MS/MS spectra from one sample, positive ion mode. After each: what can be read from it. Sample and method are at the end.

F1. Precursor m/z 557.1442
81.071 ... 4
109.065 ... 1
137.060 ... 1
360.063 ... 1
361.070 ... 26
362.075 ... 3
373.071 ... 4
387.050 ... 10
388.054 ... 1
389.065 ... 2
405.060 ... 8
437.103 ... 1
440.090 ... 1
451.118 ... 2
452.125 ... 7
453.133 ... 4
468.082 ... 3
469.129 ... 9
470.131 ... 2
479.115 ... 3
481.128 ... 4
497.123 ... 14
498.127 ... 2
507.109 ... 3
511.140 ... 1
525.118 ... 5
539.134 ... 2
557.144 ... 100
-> By mass alone: 137.060 C8H9O2+, 109.065 C7H9O+, 81.071 C6H9+. It comes off at 5.7 min.

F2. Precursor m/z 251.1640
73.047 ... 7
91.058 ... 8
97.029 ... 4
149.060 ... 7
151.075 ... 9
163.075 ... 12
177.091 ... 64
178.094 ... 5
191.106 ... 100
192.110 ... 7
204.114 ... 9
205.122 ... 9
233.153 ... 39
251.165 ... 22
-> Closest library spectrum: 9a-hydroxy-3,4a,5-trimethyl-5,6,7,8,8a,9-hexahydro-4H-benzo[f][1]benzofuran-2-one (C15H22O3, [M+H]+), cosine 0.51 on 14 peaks; too weak to name it. It comes off at 5.7 min.

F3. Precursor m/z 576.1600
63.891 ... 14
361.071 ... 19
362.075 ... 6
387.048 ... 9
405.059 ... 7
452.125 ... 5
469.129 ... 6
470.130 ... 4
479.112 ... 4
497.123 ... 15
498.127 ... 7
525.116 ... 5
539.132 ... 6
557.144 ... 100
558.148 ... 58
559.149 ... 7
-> Tentative composition C31H27O11+. The selected precursor is its M+1 isotope peak. It comes off at 5.7 min.

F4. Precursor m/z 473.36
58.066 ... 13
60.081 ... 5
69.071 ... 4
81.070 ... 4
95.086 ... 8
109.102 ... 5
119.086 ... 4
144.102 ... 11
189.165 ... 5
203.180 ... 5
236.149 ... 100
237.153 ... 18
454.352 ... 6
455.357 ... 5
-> By mass alone: 144.102 C7H14NO2+, 109.102 C8H13+, 95.086 C7H11+, 60.081 C3H10N+. It comes off at 5.8 min.

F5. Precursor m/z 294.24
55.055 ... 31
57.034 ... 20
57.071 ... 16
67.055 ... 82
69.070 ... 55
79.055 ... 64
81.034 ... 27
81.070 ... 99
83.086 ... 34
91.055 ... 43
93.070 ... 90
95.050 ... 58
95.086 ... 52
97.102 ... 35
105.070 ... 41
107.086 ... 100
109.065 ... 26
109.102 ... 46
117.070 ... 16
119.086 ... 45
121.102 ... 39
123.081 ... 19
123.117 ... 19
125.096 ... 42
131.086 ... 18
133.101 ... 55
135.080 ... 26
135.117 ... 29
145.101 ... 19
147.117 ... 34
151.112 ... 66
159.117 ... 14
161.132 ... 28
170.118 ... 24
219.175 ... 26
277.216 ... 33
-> By mass alone: 97.102 C7H13+, 93.070 C7H9+, 91.055 C7H7+, 83.086 C6H11+, 81.070 C6H9+, 81.034 C5H5O+, 79.055 C6H7+, 69.070 C5H9+, 67.055 C5H7+. It comes off at 5.5 min.

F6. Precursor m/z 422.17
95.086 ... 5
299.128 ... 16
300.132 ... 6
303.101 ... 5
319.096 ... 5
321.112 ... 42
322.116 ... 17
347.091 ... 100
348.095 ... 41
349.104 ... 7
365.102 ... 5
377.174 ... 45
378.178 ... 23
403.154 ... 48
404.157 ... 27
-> Not annotated. It comes off at 5.7 min.

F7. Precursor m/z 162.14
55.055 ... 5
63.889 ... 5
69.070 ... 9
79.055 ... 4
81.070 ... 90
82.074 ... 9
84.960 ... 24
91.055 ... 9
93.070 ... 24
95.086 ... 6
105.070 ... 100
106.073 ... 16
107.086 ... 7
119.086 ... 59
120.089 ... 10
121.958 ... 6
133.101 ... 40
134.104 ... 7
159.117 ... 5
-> By mass alone: 133.101 C10H13+, 119.086 C9H11+, 107.086 C8H11+, 105.070 C8H9+, 95.086 C7H11+, 93.070 C7H9+, 91.055 C7H7+. It comes off at 5.6 min.

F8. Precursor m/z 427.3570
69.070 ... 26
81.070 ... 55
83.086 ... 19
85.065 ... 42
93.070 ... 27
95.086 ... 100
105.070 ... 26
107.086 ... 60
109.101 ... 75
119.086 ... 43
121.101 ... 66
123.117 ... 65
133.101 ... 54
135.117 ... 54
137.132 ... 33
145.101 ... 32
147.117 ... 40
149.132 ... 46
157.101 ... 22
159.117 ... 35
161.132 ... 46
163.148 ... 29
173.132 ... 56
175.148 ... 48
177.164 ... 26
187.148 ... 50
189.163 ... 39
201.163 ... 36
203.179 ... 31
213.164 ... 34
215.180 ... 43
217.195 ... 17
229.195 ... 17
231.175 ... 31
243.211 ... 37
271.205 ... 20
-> By mass alone: 159.117 C12H15+, 149.132 C11H17+, 137.132 C10H17+, 135.117 C10H15+, 133.101 C10H13+, 123.117 C9H15+, 121.101 C9H13+, 119.086 C9H11+, 109.101 C8H13+, 107.086 C8H11+, 105.070 C8H9+, 95.086 C7H11+, 93.070 C7H9+, 85.065 C5H9O+, 83.086 C6H11+, 81.070 C6H9+, 69.070 C5H9+. It comes off at 5.6 min.

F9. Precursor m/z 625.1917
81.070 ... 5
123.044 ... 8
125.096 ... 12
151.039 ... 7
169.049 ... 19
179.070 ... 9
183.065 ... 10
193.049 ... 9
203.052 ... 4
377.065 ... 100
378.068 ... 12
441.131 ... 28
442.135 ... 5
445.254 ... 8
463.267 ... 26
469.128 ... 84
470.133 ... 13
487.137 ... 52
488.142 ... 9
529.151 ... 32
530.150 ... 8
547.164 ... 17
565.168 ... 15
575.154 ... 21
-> By mass alone: 125.096 C8H13O+, 123.044 C7H7O2+. It comes off at 5.5 min.

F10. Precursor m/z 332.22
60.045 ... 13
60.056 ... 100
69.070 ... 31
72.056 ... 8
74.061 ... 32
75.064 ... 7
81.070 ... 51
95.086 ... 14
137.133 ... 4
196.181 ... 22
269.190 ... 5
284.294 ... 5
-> By mass alone: 95.086 C7H11+, 81.070 C6H9+, 74.061 C3H8NO+, 72.056 C2H6N3+, 69.070 C5H9+. It comes off at 5.4 min.

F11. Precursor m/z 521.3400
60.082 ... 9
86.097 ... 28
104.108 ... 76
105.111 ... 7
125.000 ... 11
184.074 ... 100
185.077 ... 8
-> By mass alone: 104.108 C5H14NO+, 86.097 C5H12N+. It comes off at 5.7 min.

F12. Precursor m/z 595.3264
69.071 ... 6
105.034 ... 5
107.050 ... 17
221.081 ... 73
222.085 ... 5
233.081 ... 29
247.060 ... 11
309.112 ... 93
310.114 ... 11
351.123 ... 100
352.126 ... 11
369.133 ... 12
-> By mass alone: 107.050 C7H7O+, 69.071 C5H9+. It comes off at 5.8 min.

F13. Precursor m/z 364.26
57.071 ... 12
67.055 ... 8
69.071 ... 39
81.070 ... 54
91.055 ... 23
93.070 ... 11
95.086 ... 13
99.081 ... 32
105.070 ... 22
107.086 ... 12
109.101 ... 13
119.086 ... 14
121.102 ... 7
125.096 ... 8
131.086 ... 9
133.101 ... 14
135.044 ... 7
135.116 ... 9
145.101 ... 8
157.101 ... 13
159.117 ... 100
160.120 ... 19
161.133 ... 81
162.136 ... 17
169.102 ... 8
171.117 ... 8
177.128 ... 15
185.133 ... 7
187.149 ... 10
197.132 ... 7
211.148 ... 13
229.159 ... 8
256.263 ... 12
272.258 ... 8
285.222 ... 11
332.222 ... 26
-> By mass alone: 169.102 C13H13+, 161.133 C12H17+, 159.117 C12H15+, 157.101 C12H13+, 145.101 C11H13+, 133.101 C10H13+, 131.086 C10H11+, 125.096 C8H13O+, 121.102 C9H13+, 119.086 C9H11+, 109.101 C8H13+, 107.086 C8H11+, 105.070 C8H9+, 99.081 C6H11O+, 95.086 C7H11+, 93.070 C7H9+, 91.055 C7H7+, 81.070 C6H9+, 69.071 C5H9+. It comes off at 5.5 min.

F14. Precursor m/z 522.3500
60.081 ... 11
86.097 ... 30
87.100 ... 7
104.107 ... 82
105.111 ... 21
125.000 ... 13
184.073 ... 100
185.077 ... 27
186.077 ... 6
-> By mass alone: 104.107 C5H14NO+, 86.097 C5H12N+, 60.081 C3H10N+. It comes off at 5.7 min.

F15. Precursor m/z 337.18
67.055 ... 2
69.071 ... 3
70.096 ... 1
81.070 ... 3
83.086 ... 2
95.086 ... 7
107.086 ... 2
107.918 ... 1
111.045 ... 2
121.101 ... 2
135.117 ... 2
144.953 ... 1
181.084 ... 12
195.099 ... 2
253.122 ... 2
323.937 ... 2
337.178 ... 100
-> By mass alone: 135.117 C10H15+, 121.101 C9H13+, 111.045 C6H7O2+, 107.086 C8H11+, 95.086 C7H11+, 83.086 C6H11+, 81.070 C6H9+, 69.071 C5H9+. It comes off at 5.4 min.

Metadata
Source: Euphorbiaceae
MS platform: Q-Exactive Plus
Preparation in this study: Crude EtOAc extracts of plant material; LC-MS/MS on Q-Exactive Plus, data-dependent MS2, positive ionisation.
Extract: ethyl acetate
Setting: New Caledonia
Material: plant crude extract
Method: Q-Exactive Plus, ddMS2, positive mode
Dataset: New Caledonian Euphorbiaceae part2
